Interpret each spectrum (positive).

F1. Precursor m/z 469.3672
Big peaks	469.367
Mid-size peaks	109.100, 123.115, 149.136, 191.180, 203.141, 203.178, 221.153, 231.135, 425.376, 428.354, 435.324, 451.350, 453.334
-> The ion is C31H49O3+. Observed at 12.6 min.

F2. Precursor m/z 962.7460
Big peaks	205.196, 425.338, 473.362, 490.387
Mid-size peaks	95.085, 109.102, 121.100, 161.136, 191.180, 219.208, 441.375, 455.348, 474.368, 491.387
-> Small ions: 95.085 C7H11+. Observed at 12.7 min.

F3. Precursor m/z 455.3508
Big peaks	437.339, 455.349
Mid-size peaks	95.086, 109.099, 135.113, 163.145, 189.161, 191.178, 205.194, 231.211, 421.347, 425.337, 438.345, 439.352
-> C30H47O3+; most likely C30H46O3 as [M+H]+. No structure assigned. Observed at 12.7 min.

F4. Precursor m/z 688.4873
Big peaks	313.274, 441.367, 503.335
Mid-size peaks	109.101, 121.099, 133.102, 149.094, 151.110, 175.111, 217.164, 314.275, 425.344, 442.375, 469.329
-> Small ions: 109.101 C8H13+. Observed at 12.7 min.

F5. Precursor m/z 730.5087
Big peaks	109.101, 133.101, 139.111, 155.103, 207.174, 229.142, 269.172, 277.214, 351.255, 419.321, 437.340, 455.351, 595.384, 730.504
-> The ion is C39H72NO11+. A better scan would help confirm this. Observed at 12.7 min.

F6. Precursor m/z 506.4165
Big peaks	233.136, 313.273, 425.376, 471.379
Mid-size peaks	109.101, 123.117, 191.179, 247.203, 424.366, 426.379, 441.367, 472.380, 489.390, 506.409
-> Mass differences fit NH3 to 489.390, H2O + NH3 to 471.379. Small ions: 123.117 C9H15+, 109.101 C8H13+. Tentative formulas, best first: C31H56NO4+, score 0.35. Observed at 12.7 min.

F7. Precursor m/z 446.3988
Big peaks	411.360 [C29H47O+ (H2O + NH3 lost)]
Mid-size peaks	135.114, 149.137, 189.159, 191.180 [C14H23+], 203.175, 205.194 [C15H25+], 207.177, 217.195 [C16H25+], 219.177, 221.186, 412.362, 429.373 [C29H49O2+ (NH3 lost)]
Small peaks	121.098
-> Tentative composition C29H52NO2+. Another ion of the same compound would help confirm this. Observed at 12.7 min.

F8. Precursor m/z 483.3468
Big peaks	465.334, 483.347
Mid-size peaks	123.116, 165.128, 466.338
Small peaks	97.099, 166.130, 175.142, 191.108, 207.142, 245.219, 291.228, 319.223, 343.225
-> Mass differences fit H2O to 465.334. Small ions: 123.116 C9H15+. Observed at 12.8 min.

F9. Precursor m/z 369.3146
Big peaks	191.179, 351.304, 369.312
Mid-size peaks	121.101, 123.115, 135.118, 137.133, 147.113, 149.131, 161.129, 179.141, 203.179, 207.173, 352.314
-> Tentative composition C26H41O+. Observed at 12.9 min.

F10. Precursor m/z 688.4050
Big peaks	109.100 [C8H13+], 123.080 [C8H11O+], 133.100, 229.191, 247.202, 267.173 [C19H23O+], 295.167 [C20H23O2+], 313.269, 425.372, 441.370 [C30H49O2+]
Mid-size peaks	95.084 [C7H11+], 191.178 [C14H23+], 313.175, 407.366 [C30H47+]
-> Tentative composition C38H58NO10+. Observed at 12.9 min.

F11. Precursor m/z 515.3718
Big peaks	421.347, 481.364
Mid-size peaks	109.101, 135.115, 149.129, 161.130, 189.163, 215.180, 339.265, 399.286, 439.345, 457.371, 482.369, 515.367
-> The ion is C32H51O5+. Observed at 12.9 min.

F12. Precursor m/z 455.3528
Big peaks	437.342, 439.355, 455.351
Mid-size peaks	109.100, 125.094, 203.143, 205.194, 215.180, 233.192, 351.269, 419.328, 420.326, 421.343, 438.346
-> The ion is C30H47O3+. Observed at 13.0 min.

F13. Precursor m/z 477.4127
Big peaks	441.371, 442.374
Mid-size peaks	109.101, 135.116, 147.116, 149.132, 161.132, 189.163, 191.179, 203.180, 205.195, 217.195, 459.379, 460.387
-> C30H54NO3+; most likely C30H50O3 as [M+NH4]+. No structure assigned. The selected precursor is its M+1 isotope peak. Observed at 13.0 min.

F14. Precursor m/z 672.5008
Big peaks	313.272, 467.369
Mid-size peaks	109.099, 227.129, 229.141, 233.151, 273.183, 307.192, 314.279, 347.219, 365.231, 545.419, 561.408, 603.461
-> No confident match or formula. Observed at 13.1 min.

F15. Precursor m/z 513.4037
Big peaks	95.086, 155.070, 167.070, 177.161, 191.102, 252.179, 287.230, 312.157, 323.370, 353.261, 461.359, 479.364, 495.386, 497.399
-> Tentative composition C32H53N2O3+. Another ion of the same compound would help confirm this. Observed at 13.1 min.

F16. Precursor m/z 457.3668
Big peaks	423.360, 439.355 [C30H47O2+ (H2O lost)], 457.366 [C30H49O3+ (precursor)]
Mid-size peaks	109.101 [C8H13+], 149.130, 161.131, 163.147 [C12H19+], 175.149, 201.161, 203.179 [C15H23+], 217.193, 219.173 [C15H23O+], 440.355, 441.371
-> The ion is C30H49O3+. Observed at 13.2 min.

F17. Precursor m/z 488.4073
Big peaks	191.178 [C14H23+], 215.127, 453.368 [C31H49O2+ (H2O + NH3 lost)]
Mid-size peaks	95.085 [C7H11+], 155.106 [C9H15O2+], 189.163 [C14H21+], 203.178 [C15H23+], 217.194 [C16H25+], 263.200 [C17H27O2+], 313.271 [C19H37O3+], 381.314, 454.372, 471.381 [C31H51O3+ (NH3 lost)], 488.403 [C31H54NO3+ (precursor)]
-> C31H54NO3+; most likely C31H50O3 as [M+NH4]+. No structure assigned. A better scan would help confirm this. Observed at 13.2 min.

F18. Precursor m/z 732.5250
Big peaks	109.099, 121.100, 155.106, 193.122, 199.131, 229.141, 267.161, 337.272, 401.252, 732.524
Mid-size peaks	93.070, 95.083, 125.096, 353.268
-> Small ions: 155.106 C9H15O2+, 125.096 C8H13O+. Observed at 13.3 min.

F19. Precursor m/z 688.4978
Big peaks	313.271 [C19H37O3+]
Mid-size peaks	95.087, 97.065 [C6H9O+], 109.065 [C7H9O+], 119.083, 123.116 [C9H15+], 151.110 [C10H15O+], 227.127 [C12H19O4+], 229.142 [C12H21O4+], 241.146, 255.159 [C14H23O4+], 267.156, 314.273, 467.376
-> C37H70NO10+; most likely C37H66O10 as [M+NH4]+. No structure assigned. Observed at 13.3 min.

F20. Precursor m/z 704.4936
Big peaks	313.271 [C19H37O3+]
Mid-size peaks	95.084 [C7H11+], 109.099, 133.100, 135.113, 227.127 [C12H19O4+], 229.144, 241.141, 255.158 [C14H23O4+], 267.159 [C15H23O4+], 301.162 [C15H25O6+], 314.275, 467.365, 493.391
-> Tentative composition C37H70NO11+. A better scan would help confirm this. Observed at 13.3 min.

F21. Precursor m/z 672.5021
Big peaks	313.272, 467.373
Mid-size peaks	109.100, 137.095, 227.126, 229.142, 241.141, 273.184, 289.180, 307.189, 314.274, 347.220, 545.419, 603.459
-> Tentative formulas, best first: C37H70NO9+, score 0.65. Assuming C37H70NO9+: assigned ions: 545.419 C34H57O5+, 467.373 C28H51O5+, 347.220 C21H31O4+, 313.272 C19H37O3+, 307.189 C18H27O4+, 289.180 C18H25O3+, 273.184 C18H25O2+, 241.141 C13H21O4+, 229.142 C12H21O4+, 227.126 C12H19O4+, 137.095 C9H13O+, 109.100 C8H13+. Observed at 13.3 min.

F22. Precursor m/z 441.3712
Big peaks	441.370 [C30H49O2+ (precursor)]
Mid-size peaks	95.085 [C7H11+], 109.100 [C8H13+], 149.131, 191.179 [C14H23+], 203.178 [C15H23+], 205.193, 217.194 [C16H25+], 221.150, 235.168 [C15H23O2+], 423.361 [C30H47O+ (H2O lost)]
Small peaks	123.115 [C9H15+], 135.117 [C10H15+], 177.163 [C13H21+]
-> The ion is C30H49O2+. Observed at 13.4 min.

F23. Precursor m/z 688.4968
Big peaks	313.272 [C19H37O3+]
Mid-size peaks	95.084 [C7H11+], 109.065 [C7H9O+], 109.099, 149.097, 227.128 [C15H17NO+•], 229.142 [C12H21O4+], 239.234, 241.146, 255.157 [C14H23O4+], 267.156, 314.273, 467.373 [C28H51O5+], 688.497 [C37H70NO10+ (precursor)]
-> C37H70NO10+; most likely C37H66O10 as [M+NH4]+. No structure assigned. Observed at 13.4 min.

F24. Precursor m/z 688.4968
Big peaks	313.272 [C19H37O3+], 467.371 [C28H51O5+]
Mid-size peaks	109.065 [C7H9O+], 109.099, 133.101, 149.098, 227.128 [C12H19O4+], 229.145 [C15H19NO+•], 255.158 [C14H23O4+], 267.158 [C15H23O4+], 314.275, 468.377, 561.411 [C34H57O6+], 688.490 [C37H70NO10+ (precursor)]
-> C37H70NO10+; most likely C37H66O10 as [M+NH4]+. No structure assigned. Observed at 13.4 min.

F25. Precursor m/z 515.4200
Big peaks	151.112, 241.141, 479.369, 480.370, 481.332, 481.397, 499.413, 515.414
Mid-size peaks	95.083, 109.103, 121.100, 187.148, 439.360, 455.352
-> Unknown. Observed at 13.4 min.

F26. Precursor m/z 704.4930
Big peaks	313.272 [C19H37O3+], 467.368 [C28H51O5+]
Mid-size peaks	95.084, 109.100 [C8H13+], 135.080 [C9H11O+], 155.106 [C9H15O2+], 229.142 [C12H21O4+], 239.235 [C16H31O+], 241.142 [C13H21O4+], 255.156, 314.275, 468.374, 611.414 [C34H59O9+ (C3H11NO2 lost)], 704.490 [C37H70NO11+ (precursor)]
-> Tentative composition C37H70NO11+. Observed at 13.5 min.

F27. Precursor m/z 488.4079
Big peaks	329.246 [C22H33O2+], 453.369 [C31H49O2+ (H2O + NH3 lost)]
Mid-size peaks	95.084, 109.100, 121.099, 135.116 [C10H15+], 163.146, 191.178 [C14H23+], 215.126, 283.262 [C18H35O2+], 313.270, 454.372, 471.380 [C31H51O3+ (NH3 lost)], 488.404 [C31H54NO3+ (precursor)]
-> C31H54NO3+; most likely C31H50O3 as [M+NH4]+. No structure assigned. A better scan would help confirm this. Observed at 13.6 min.

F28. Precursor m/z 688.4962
Big peaks	313.271 [C19H37O3+]
Mid-size peaks	95.084 [C7H11+], 109.100 [C8H13+], 121.102, 135.114, 163.110 [C11H15O+], 171.065 [C8H11O4+], 229.142 [C12H21O4+], 267.157 [C15H23O4+], 289.174, 314.273, 446.182, 467.367, 619.449
-> C37H70NO10+; most likely C37H66O10 as [M+NH4]+. No structure assigned. A better scan would help confirm this. Observed at 13.6 min.

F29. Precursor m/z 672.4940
Big peaks	313.272 [C19H37O3+]
Mid-size peaks	81.069 [C6H9+], 95.086 [C7H11+], 107.084, 119.086 [C9H11+], 135.081, 153.090 [C9H13O2+], 163.112, 231.137 [C15H19O2+], 289.177 [C18H25O3+], 305.172 [C18H25O4+], 314.278, 441.372, 467.365 [C28H52O3P+]
-> A weak lead: PA O-34:4, C37H67O7P, [M+NH4]+. Observed at 13.6 min.

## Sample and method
Organism: Euphorbia myrsinites
Instrument: Maxis II q-TOF
Preparation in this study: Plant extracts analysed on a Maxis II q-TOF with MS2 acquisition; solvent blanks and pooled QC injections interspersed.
Title: Various plant parts
Tags: Euphorbia, LC-MS
Accession: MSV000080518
